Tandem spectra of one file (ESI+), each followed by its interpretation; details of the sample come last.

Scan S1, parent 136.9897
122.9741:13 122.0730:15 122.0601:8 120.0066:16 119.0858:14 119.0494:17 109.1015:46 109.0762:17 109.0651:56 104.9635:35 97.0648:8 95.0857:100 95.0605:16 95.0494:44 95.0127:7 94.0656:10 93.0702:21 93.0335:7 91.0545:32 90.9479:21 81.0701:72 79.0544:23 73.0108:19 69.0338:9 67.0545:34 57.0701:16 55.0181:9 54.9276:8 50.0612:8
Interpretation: Likely iron adduct ion: FeC2H9O3+. A better scan would help confirm this. Eluted at 511 s.

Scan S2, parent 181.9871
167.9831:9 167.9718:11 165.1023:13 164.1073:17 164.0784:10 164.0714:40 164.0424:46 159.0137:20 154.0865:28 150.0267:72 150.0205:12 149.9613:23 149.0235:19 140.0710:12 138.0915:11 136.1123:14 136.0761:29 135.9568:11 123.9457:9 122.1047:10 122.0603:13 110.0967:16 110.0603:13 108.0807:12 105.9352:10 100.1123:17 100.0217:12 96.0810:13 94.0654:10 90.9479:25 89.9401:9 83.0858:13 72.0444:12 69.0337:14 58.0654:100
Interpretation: Likely iron adduct ion: FeC3H10O5+. A better scan would help confirm this. Eluted at 511 s.

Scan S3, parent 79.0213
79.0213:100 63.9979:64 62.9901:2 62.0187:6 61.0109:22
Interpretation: Dimethyl sulfoxide, C[S+](C)[O-]; C2H6OS, [M+H]+. No standard was run. Eluted at 512 s.
Candidates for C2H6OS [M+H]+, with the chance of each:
- Dimethyl sulfoxide, C[S+](C)[O-] 0.90
- something else 0.10
Assigned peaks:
- 61.0109 = C2H5S+ (H2O lost)
- 79.0213 = C2H7OS+ (precursor)

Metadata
Instrument: Q Exactive HF
Preparation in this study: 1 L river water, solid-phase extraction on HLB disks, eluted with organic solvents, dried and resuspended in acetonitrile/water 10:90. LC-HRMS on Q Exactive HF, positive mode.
Setting: river, Luxembourg monitoring
Material: river surface water
Method: LC-HRMS Q Exactive HF, positive mode
Extract: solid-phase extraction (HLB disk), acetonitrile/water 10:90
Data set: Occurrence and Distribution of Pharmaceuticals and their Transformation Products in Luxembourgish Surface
